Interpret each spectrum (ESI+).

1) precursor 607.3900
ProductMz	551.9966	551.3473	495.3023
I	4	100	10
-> Tentative composition C38H56O4P+. A better scan would help confirm this. Elutes at 35.1 min.

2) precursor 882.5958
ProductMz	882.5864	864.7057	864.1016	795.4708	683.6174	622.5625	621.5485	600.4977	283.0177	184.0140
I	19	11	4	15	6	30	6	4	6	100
assignment	C52H85NO8P+ precursor	-	-	-	-	-	-	-	-	C7H7NO3P+
-> A weak lead: PC 44:10, C52H84NO8P, [M+H]+. A better scan would help confirm this. Elutes at 36.2 min.

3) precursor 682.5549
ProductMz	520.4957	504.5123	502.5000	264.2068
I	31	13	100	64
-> Reads as inorganic or metal-containing ion. A better scan would help confirm this. Elutes at 38.6 min.

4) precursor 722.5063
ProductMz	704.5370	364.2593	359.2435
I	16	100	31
assignment	-	-	C22H33NO3+•
-> Tentative composition C41H73NO7P+. Elutes at 39.7 min.

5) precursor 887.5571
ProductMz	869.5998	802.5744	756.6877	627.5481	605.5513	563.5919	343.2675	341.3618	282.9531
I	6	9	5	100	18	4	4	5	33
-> The ion is C45H85NaO13P+. A better scan would help confirm this. Elutes at 36.1 min.

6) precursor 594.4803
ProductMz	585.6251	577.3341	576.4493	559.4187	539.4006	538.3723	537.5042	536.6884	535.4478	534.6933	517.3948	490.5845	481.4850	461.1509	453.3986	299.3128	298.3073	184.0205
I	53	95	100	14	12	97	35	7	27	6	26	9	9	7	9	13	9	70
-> The ion is C32H69NO6P+. A better scan would help confirm this. Elutes at 36.4 min.

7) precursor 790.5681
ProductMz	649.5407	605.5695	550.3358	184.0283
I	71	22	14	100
assignment	-	-	C31H51O6P+•	-
-> Tentative composition C46H81NO7P+. A better scan would help confirm this. Elutes at 39.8 min.

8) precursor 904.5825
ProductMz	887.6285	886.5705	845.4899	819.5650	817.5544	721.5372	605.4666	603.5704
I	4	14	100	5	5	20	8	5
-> Tentative composition C47H87NO13P+. A better scan would help confirm this. Some main peaks are unassigned, so the spectrum may be mixed. Elutes at 35.3 min.

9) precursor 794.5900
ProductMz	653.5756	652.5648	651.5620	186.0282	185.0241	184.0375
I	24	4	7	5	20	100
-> Tentative composition C46H83NO7P+. Elutes at 38.8 min.

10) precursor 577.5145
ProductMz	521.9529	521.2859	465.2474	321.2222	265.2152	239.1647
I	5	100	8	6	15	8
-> Tentative composition C37H69O4+. A better scan would help confirm this. Some main peaks are unassigned, so the spectrum may be mixed. Elutes at 35.5 min.

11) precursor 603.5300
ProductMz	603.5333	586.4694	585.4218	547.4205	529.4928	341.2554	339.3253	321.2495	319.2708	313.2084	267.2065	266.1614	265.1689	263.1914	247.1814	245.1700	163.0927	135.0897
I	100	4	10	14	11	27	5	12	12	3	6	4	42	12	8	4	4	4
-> Tentative composition C39H71O4+. Some main peaks are unassigned, so the spectrum may be mixed. Elutes at 36.4 min.

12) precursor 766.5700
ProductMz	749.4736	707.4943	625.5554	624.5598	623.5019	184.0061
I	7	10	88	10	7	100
assignment	-	C41H72O7P+	-	-	C41H67O4+	-
-> Tentative composition C44H81NO7P+. Elutes at 37.2 min.

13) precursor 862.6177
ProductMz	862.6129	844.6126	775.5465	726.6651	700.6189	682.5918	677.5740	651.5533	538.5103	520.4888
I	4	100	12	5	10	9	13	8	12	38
assignment	C46H88NO13+ precursor	C46H86NO12+	-	-	-	C41H80NO6+	-	C40H75O6+	-	-
-> Probably Hex2Cer 34:1;O2, C46H87NO13, as [M+H]+. A better scan would help confirm this. Elutes at 36.2 min.

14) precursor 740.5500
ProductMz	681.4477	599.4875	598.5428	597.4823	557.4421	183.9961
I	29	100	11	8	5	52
assignment	-	C38H65NO4+•	-	-	-	-
-> Tentative composition C42H79NO7P+. A better scan would help confirm this. Elutes at 36.4 min.

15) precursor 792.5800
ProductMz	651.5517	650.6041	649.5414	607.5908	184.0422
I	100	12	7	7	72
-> Tentative composition C46H83NO7P+. A better scan would help confirm this. Elutes at 39.3 min.

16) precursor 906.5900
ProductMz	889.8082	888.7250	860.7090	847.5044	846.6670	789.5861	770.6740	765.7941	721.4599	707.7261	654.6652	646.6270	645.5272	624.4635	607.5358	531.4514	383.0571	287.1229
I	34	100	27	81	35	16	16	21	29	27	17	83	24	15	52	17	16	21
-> Tentative composition C47H87NO13P+. The selected precursor is its M+2 isotope peak. Elutes at 35.7 min.

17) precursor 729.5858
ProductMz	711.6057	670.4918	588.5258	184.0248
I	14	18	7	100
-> Tentative composition C41H82N2O6P+. A better scan would help confirm this. Elutes at 38.1 min.

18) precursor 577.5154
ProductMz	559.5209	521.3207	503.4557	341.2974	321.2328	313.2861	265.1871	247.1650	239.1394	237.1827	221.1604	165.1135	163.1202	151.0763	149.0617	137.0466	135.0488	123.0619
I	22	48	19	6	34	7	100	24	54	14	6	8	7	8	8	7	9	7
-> The ion is C37H69O4+. A better scan would help confirm this. Elutes at 36.6 min.

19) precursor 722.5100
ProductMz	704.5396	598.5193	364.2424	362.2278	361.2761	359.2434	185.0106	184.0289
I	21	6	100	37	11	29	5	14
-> Tentative composition C41H73NO7P+. A better scan would help confirm this. Elutes at 38.7 min.

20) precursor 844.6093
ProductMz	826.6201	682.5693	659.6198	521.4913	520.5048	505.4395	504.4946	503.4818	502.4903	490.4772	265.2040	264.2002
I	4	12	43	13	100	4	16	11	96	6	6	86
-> Tentative composition C46H86NO12+. A better scan would help confirm this. Elutes at 36.7 min.

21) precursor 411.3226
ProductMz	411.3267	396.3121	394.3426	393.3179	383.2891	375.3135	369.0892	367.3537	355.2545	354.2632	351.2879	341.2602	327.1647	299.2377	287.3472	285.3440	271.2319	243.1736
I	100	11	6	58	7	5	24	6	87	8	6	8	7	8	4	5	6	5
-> Tentative composition C28H43O2+. A better scan would help confirm this. Elutes at 35.4 min.

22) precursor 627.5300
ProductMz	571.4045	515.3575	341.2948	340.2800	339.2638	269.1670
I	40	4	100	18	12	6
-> Tentative composition C41H71O4+. A better scan would help confirm this. Some main peaks are unassigned, so the spectrum may be mixed. Elutes at 40.0 min.

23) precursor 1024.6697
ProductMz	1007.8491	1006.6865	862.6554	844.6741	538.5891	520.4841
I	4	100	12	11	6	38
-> Tentative composition C52H98NO18+. A better scan would help confirm this. Some main peaks are unassigned, so the spectrum may be mixed. Elutes at 35.1 min.

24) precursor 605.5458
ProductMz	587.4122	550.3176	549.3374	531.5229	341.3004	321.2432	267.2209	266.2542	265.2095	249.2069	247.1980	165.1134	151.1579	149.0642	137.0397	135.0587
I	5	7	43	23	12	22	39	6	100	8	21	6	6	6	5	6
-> Tentative composition C39H73O4+. A better scan would help confirm this. Elutes at 35.8 min.

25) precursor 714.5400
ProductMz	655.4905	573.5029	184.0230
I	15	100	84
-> Tentative formulas, best first: C40H77NO7P+ (79% of fragment height). Elutes at 36.4 min.

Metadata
Organism or sample type: Homo sapiens
MS platform: LTQ Orbitrap Velos
Study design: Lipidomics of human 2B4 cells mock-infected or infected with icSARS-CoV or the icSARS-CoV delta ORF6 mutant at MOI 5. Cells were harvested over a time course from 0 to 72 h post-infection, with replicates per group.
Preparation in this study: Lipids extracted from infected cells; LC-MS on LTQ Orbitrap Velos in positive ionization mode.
Time: 0 h post-infection
Strain: 2B4
Material: cells
Dose: MOI 5
Treatment: mock infection
Method: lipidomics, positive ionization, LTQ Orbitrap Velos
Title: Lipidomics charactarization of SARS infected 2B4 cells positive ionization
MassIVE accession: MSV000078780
